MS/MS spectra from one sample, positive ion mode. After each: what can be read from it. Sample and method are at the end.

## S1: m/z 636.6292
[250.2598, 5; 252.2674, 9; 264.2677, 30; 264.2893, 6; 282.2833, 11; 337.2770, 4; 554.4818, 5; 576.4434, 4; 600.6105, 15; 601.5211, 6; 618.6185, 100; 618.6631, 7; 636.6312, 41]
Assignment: Losses from the precursor: H2O to 618.6185. Tentative formulas, best first: C41H82NO3+, score 0.91. If right, neutral C41H81NO3, [M+H]+. Assuming C41H82NO3+: fragment formulas: 618.6185 C41H80NO2+, 264.2677 C18H34N+, 252.2674 C17H34N+. RT = 8.1 min

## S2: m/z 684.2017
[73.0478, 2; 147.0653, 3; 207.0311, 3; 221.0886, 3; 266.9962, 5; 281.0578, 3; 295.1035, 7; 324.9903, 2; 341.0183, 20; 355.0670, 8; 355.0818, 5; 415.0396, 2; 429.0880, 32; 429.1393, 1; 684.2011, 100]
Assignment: Reads as siloxane background ion. (p = 0.95). RT = 8.2 min

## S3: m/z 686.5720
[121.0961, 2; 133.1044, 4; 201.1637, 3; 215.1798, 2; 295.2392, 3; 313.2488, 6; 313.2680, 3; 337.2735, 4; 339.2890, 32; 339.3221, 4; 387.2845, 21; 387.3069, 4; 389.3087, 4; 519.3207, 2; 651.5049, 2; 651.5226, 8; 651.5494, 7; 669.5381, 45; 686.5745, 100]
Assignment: The ion is C43H76NO5+. A better scan would help confirm this. RT = 7.7 min

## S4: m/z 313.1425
[91.0558, 56; 121.0309, 6; 149.0231, 100 [C8H5O3+]; 205.0848, 18 [C12H13O3+]; 239.0671, 4; 313.1443, 21 [C19H21O4+ precursor]]
Assignment: [M+H]+ of C19H20O4; probably Benzyl butyl phthalate, CCCCOC(=O)c1ccccc1C(=O)OCc1ccccc1 or a near isomer. Likely class: Benzene and substituted derivatives. A better scan would help confirm this. (p = 0.79). RT = 7.7 min.
Chance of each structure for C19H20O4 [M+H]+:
  Benzyl butyl phthalate, CCCCOC(=O)c1ccccc1C(=O)OCc1ccccc1: 0.79
  other: 0.21

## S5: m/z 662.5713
[262.2531, 2 [C18H32N+]; 289.2523, 10 [C20H33O+]; 337.2736, 8 [C21H37O3+]; 339.2907, 51 [C24H37N+•]; 363.2890, 36 [C23H39O3+]; 365.3032, 6 [C23H41O3+]; 626.5765, 3; 627.5391, 61; 644.6039, 9; 645.5453, 56 [C41H73O5+]; 662.5722, 100 [C41H76NO5+ precursor]]
Assignment: The ion is C41H76NO5+. (p = 0.99). RT = 7.9 min

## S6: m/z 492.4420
[102.1287, 30; 107.0495, 35 [C7H7O+]; 149.0597, 44 [C9H9O2+]; 163.1113, 12 [C11H15O+]; 167.0680, 25; 307.1105, 10; 363.1736, 10; 419.2281, 8; 419.3497, 100 [C27H47O3+]; 475.3003, 25; 475.4136, 46 [C31H55O3+]; 492.4389, 79 [C31H58NO3+ precursor]]
Assignment: Tentatively octadecyl 3-(3-tert-butyl-4-hydroxyphenyl)propanoate, CCCCCCCCCCCCCCCCCCOC(=O)CCc1ccc(O)c(C(C)(C)C)c1 or a related isomer (C31H54O3, [M+NH4]+). Likely class: Fatty Acyls. (p = 0.54). RT = 8.2 min.
Chance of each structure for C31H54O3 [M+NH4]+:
  octadecyl 3-(3-tert-butyl-4-hydroxyphenyl)propanoate, CCCCCCCCCCCCCCCCCCOC(=O)CCc1ccc(O)c(C(C)(C)C)c1: 0.54
  tetradecyl 3-(3,5-ditert-butyl-4-hydroxyphenyl)propanoate, CCCCCCCCCCCCCCOC(=O)CCc1cc(C(C)(C)C)c(O)c(C(C)(C)C)c1: 0.10
  octadecan-2-yl 3-(3-tert-butyl-4-hydroxyphenyl)propanoate, CCCCCCCCCCCCCCCCC(C)OC(=O)CCc1ccc(O)c(C(C)(C)C)c1: 0.07
  octadecyl 3-(2-tert-butyl-4-hydroxyphenyl)propanoate, CCCCCCCCCCCCCCCCCCOC(=O)CCc1ccc(O)cc1C(C)(C)C: 0.05
  other: 0.24

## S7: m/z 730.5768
[307.2993, 2 [C21H39O+]; 339.2896, 34 [C21H39O3+]; 392.2937, 17; 462.2980, 2 [C23H45NO6P+]; 589.5548, 12 [C39H73O3+]; 712.5602, 2 [C41H79NO6P+]; 730.5715, 100 [C41H81NO7P+ precursor]]
Assignment: A weak lead: PE O-36:2, C41H80NO7P, [M+H]+. (p = 0.55). RT = 7.7 min

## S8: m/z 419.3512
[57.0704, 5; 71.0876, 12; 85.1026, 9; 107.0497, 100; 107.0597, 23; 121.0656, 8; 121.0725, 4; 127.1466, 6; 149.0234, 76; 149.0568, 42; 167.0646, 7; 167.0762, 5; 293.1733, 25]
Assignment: Best ion formula, uncertain: C27H47O3+. A better scan would help confirm this. RT = 8.2 min

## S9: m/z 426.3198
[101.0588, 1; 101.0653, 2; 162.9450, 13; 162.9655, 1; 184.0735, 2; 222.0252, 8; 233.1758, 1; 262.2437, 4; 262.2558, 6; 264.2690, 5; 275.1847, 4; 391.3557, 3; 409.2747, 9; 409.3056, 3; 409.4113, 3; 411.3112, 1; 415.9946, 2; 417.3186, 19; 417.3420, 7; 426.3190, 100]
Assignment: Best ion formula, uncertain: C24H44NO5+. A better scan would help confirm this. RT = 7.9 min

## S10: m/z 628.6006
[236.2400, 1; 250.2525, 1 [C17H32N+]; 252.2680, 1 [C17H34N+]; 262.2536, 11 [C18H32N+]; 264.2694, 11 [C18H34N+]; 264.3044, 1; 280.2625, 2 [C18H34NO+]; 282.2749, 2; 328.3039, 1; 340.2962, 1; 383.2994, 1; 383.3224, 1; 411.3525, 3; 439.3846, 2; 467.3994, 1; 593.5168, 1; 593.5511, 2; 598.5995, 1; 610.5966, 6; 611.5792, 1; 628.6022, 100 [C42H78NO2+ precursor]]
Assignment: Best ion formula, uncertain: C42H78NO2+. A better scan would help confirm this. (p = 0.84). RT = 8.1 min

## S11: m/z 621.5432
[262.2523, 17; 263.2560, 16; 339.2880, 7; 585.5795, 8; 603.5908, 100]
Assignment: Best ion formula, uncertain: C39H73O5+. Much of the strong signal is not assigned to this ion. RT = 8.1 min

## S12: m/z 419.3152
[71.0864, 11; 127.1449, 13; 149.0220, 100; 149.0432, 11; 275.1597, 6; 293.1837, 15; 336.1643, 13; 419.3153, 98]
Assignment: Best ion formula, uncertain: C26H43O4+. Another ion of the same compound would help confirm this. RT = 7.9 min

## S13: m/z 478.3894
[88.1124, 100 [C5H14N+]; 225.7421, 4; 418.3347, 6; 427.8039, 9; 478.3886, 89 [C29H52NO4+ precursor]]
Assignment: Best ion formula, uncertain: C29H52NO4+. Likely class: Steroids and steroid derivatives. (p = 0.72). RT = 7.9 min

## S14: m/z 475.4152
[107.0500, 58; 121.0640, 9 [C8H9O+]; 147.0832, 6; 149.0586, 100 [C9H9O2+]; 163.1113, 28 [C11H15O+]; 167.0686, 30; 205.1222, 10 [C13H17O2+]; 363.1714, 7; 419.3524, 95 [C27H47O3+]; 475.4154, 54 [C31H55O3+ precursor]]
Assignment: Tentatively octadecyl 3-(3-tert-butyl-4-hydroxyphenyl)propanoate, CCCCCCCCCCCCCCCCCCOC(=O)CCc1ccc(O)c(C(C)(C)C)c1 or a related isomer (C31H54O3, [M+H]+). Likely class: Fatty Acyls. (p = 0.58). RT = 8.2 min.
Chance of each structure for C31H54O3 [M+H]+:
  octadecyl 3-(3-tert-butyl-4-hydroxyphenyl)propanoate, CCCCCCCCCCCCCCCCCCOC(=O)CCc1ccc(O)c(C(C)(C)C)c1: 0.58
  tetradecyl 3-(3,5-ditert-butyl-4-hydroxyphenyl)propanoate, CCCCCCCCCCCCCCOC(=O)CCc1cc(C(C)(C)C)c(O)c(C(C)(C)C)c1: 0.06
  octadecan-2-yl 3-(3-tert-butyl-4-hydroxyphenyl)propanoate, CCCCCCCCCCCCCCCCC(C)OC(=O)CCc1ccc(O)c(C(C)(C)C)c1: 0.04
  octadecyl 3-(2-tert-butyl-4-hydroxyphenyl)propanoate, CCCCCCCCCCCCCCCCCCOC(=O)CCc1ccc(O)cc1C(C)(C)C: 0.04
  other: 0.28

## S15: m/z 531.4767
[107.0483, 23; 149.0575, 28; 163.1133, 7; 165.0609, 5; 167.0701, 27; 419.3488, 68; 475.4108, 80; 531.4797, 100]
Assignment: The ion is C35H63O3+. A better scan would help confirm this. RT = 8.2 min

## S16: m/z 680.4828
[439.2021, 6 [C26H32O4P+]; 495.2653, 22 [C30H40O4P+]; 551.3273, 26 [C34H48O4P+]; 607.3899, 38 [C38H56O4P+]; 663.4527, 100 [C42H64O4P+]; 680.4787, 12 [C42H67NO4P+ precursor]]
Assignment: [M+NH4]+ of C42H63O4P, probably Tris(2,4-di-tert-butylphenyl)phosphate, CC(C)(C)c1ccc(OP(=O)(Oc2ccc(C(C)(C)C)cc2C(C)(C)C)Oc2ccc(C(C)(C)C)cc2C(C)(C)C)c(C(C)(C)C)c1. Likely class: Organic phosphoric acids and derivatives. (p = 0.73). RT = 7.6 min.
Chance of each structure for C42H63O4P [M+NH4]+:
  Tris(2,4-di-tert-butylphenyl)phosphate, CC(C)(C)c1ccc(OP(=O)(Oc2ccc(C(C)(C)C)cc2C(C)(C)C)Oc2ccc(C(C)(C)C)cc2C(C)(C)C)c(C(C)(C)C)c1: 0.73
  tris(3,5-ditert-butylphenyl) phosphate, CC(C)(C)c1cc(OP(=O)(Oc2cc(C(C)(C)C)cc(C(C)(C)C)c2)Oc2cc(C(C)(C)C)cc(C(C)(C)C)c2)cc(C(C)(C)C)c1: 0.04
  other: 0.23

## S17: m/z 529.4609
[147.0438, 13 [C9H7O2+]; 165.0539, 21 [C9H9O3+]; 203.1063, 8 [C13H15O2+]; 221.1167, 22 [C13H17O3+]; 259.1693, 28 [C17H23O2+]; 277.1801, 4 [C17H25O3+]; 473.3982, 13 [C31H53O3+]; 529.4619, 100 [C35H61O3+ precursor]]
Assignment: Tentatively CCCCCCCCCCCCCCCCCCOC(=O)C=Cc1cc(C(C)(C)C)c(O)c(C(C)(C)C)c1 or a related isomer (C35H60O3, [M+H]+). (p = 0.67). RT = 8.4 min.
Chance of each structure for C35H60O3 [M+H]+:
  CCCCCCCCCCCCCCCCCCOC(=O)C=Cc1cc(C(C)(C)C)c(O)c(C(C)(C)C)c1: 0.67
  other: 0.33

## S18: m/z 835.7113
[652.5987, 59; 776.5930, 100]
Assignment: Best ion formula, uncertain: C47H98N2O7P+. The selected precursor is its M+2 isotope peak. RT = 8.0 min

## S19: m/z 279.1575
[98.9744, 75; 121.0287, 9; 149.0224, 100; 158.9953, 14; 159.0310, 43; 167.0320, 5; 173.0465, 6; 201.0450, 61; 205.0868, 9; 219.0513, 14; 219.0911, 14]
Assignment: Likely calcium adduct ion: CaC10H27N2O4+. (p = 0.73). RT = 7.7 min

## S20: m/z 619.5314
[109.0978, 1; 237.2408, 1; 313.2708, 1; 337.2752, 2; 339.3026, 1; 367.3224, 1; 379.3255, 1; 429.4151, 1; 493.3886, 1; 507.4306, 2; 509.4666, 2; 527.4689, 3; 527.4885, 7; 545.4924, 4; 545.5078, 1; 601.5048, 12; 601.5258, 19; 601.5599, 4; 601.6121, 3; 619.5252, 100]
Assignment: The ion is C39H71O5+. A better scan would help confirm this. RT = 7.7 min

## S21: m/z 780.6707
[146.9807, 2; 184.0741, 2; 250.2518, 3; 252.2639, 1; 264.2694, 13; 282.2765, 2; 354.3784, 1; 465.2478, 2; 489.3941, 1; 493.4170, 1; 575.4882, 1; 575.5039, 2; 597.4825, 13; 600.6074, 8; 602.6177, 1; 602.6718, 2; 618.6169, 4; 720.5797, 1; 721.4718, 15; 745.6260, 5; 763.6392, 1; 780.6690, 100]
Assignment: The ion is C47H90NO7+. A better scan would help confirm this. RT = 8.2 min

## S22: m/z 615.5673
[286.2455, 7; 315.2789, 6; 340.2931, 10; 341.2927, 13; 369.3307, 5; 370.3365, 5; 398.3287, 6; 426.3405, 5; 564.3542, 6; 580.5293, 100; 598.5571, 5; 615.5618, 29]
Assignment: Losses from the precursor: H2O + NH3 to 580.5293. Tentative formulas, best first: C36H75N2O5+, score 0.13. RT = 8.0 min

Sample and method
Organism or sample type: Homo sapiens
Study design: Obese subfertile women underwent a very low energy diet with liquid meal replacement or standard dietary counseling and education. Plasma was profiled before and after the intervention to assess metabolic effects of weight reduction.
Material: plasma
Study: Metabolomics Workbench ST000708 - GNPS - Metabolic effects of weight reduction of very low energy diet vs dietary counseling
